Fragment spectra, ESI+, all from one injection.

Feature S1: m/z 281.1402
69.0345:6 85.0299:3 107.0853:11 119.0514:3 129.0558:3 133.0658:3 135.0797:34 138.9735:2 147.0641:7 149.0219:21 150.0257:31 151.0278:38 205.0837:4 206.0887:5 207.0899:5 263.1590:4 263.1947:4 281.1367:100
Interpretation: Small ions: 107.0853 C8H11+. Retention time: 0.5 min.

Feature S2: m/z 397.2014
69.0344:1 91.0582:1 107.0869:2 119.0853:49[C9H11+] 133.0652:7[C9H9O+] 135.0802:4[C9H11O+] 143.0843:1 145.1034:1 149.0933:1 171.1190:1 199.1124:2[C14H15O+] 207.1043:3 217.1203:1 247.1341:2 263.1273:8[C15H19O4+] 337.2018:1 362.2768:2 397.2015:100[C24H29O5+ precursor]
Interpretation: Composition C24H29O5+; not identified further. Retention time: 0.8 min.
Chance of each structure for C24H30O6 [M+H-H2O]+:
Dimethyldibenzylidene sorbitol, Cc1ccc(C2OC3COC(c4ccc(C)c(C)c4)OC3C(C(O)CO)O2)cc1C: 0.21
Cc1ccc(C)c(C2OC3COC(c4cc(C)ccc4C)OC3C(C(O)CO)O2)c1: 0.04
something else: 0.75

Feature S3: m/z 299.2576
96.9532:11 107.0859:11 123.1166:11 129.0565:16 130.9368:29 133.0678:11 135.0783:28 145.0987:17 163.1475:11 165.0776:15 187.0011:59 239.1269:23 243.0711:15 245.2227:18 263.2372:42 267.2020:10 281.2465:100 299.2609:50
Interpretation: Losses from the precursor: H2O to 281.2465, 2 H2O to 263.2372. Small ions: 123.1166 C9H15+. Retention time: 0.9 min.

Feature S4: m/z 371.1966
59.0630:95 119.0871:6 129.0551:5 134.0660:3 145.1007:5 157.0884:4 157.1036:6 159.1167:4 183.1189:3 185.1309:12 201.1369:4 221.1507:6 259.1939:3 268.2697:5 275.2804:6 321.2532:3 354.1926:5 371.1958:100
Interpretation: Tentative composition C21H27N2O4+. Another ion of the same compound would help confirm this. Retention time: 1.1 min.

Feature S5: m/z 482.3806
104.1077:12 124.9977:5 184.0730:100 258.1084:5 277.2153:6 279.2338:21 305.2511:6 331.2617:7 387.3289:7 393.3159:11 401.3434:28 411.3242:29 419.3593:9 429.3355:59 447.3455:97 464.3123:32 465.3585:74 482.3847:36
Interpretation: Losses from the precursor: H2O + NH3 to 447.3455. Small ions: 104.1077 C5H14NO+. Retention time: 1.2 min.

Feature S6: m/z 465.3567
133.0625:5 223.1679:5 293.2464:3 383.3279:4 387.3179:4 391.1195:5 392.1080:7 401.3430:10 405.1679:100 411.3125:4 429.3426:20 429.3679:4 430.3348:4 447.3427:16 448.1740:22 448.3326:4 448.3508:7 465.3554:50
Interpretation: Tentative composition C28H49O5+. This scan alone may not settle the call. Retention time: 1.3 min.

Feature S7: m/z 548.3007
119.0856:58[C9H11+] 129.0551:1 133.0647:18[C9H9O+] 135.0803:3 235.1477:6[C18H19+] 237.1639:2 243.1009:4 253.1586:2 261.1109:2 263.1282:30[C15H19O4+] 279.1234:2 307.1174:12[C16H19O6+] 397.2019:30[C24H29O5+] 411.1806:18[C24H27O6+] 489.2338:2 529.5817:2 531.2732:100[C33H39O6+ loss of NH3] 548.2990:39[C33H42NO6+ precursor]
Interpretation: Likely formula C33H38O6 ([M+NH4]+, ion C33H42NO6+). Retention time: 2.1 min.

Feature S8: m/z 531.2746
91.0554:2 111.0442:1 117.0706:2 119.0855:73[C9H11+] 133.0644:16[C9H9O+] 135.0805:1 235.1465:6 237.1636:2 243.1011:3[C15H15O3+] 261.1097:2 263.1270:10[C15H19O4+] 277.1064:1 279.1224:2 307.1169:9[C16H19O6+] 397.2003:17[C24H29O5+] 411.1789:14[C24H27O6+] 529.5858:1 531.2728:100[C33H39O6+ precursor]
Interpretation: Tentative composition C33H39O6+. Another ion of the same compound would help confirm this. Retention time: 2.1 min.

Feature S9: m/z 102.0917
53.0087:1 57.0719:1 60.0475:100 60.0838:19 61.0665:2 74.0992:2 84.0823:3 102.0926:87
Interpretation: Tentative composition C5H12NO+. Retention time: 2.2 min.

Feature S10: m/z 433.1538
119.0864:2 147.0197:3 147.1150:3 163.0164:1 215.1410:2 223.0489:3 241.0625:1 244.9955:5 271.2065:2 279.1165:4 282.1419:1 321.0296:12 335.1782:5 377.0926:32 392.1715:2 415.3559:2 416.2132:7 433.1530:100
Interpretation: Losses from the precursor: C4H8 to 377.0926, H3PO4 to 335.1782. Small ions: 119.0864 C9H11+. Retention time: 2.2 min.

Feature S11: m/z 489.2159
129.0093:1 147.0198:12[C5H8O3P+] 165.0308:2 175.0147:3 237.1459:2 241.0620:3 265.1763:1 321.0277:41[C11H15O7P2+] 347.0719:1 377.0907:100[C15H23O7P2+] 433.1527:43[C19H31O7P2+ loss of C4H8] 489.2139:86[C23H39O7P2+ precursor]
Interpretation: Tentative composition C23H39O7P2+. Another ion of the same compound would help confirm this. Retention time: 2.2 min.

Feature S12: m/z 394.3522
57.0729:1 71.0898:2 89.0609:12 107.0699:2 133.0863:13 151.0960:3 177.1106:5 195.1213:77 209.1391:1 271.2608:2 295.1942:12 353.1574:3 353.2509:5 377.2378:2 377.3267:100[C21H45O5+ loss of NH3] 394.3499:65[C21H48NO5+ precursor]
Interpretation: Tentative composition C21H48NO5+. This spectrum alone may not be enough to confirm it. Retention time: 2.3 min.
Chance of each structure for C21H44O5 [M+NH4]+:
2-[2-[2-(2-tridecoxyethoxy)ethoxy]ethoxy]ethanol, CCCCCCCCCCCCCOCCOCCOCCOCCO: 0.10
something else: 0.90

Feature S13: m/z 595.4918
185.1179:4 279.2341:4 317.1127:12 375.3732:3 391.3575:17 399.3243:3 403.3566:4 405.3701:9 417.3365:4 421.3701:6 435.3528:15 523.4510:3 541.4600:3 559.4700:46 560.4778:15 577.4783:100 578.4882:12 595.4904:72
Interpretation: Tentative composition C36H67O6+. This scan alone may not settle the call. Retention time: 2.4 min.

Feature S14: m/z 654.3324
337.0249:3 393.0876:4[C15H23O8P2+] 469.1186:3 525.1808:12[C25H35O8P2+] 581.2429:32[C29H43O8P2+ loss of C4H11N] 635.2755:1 637.3052:100[C33H51O8P2+ loss of NH3] 654.3316:15[C33H54NO8P2+ precursor]
Interpretation: Tentatively CC(C)(C)c1ccc(OP2(=O)OCC3(CO2)COP(=O)(Oc2ccc(C(C)(C)C)cc2C(C)(C)C)OC3)c(C(C)(C)C)c1 (C33H50O8P2, [M+NH4]+). Retention time: 2.5 min.
Chance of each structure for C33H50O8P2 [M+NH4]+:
CC(C)(C)c1ccc(OP2(=O)OCC3(CO2)COP(=O)(Oc2ccc(C(C)(C)C)cc2C(C)(C)C)OC3)c(C(C)(C)C)c1: 0.63
something else: 0.37

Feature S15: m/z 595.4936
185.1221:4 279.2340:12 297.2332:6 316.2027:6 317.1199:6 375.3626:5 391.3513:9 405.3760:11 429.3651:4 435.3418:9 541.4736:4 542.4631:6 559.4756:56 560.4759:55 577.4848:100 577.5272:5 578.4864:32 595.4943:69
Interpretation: Tentative composition C36H67O6+. This spectrum alone may not be enough to confirm it. Retention time: 2.6 min.

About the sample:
Species: Homo sapiens
Material: plasma
Method: reversed-phase LC-MS QTOF positive mode
Neuropathy: no neuropathy
Clinical group: Normoglycemic
Data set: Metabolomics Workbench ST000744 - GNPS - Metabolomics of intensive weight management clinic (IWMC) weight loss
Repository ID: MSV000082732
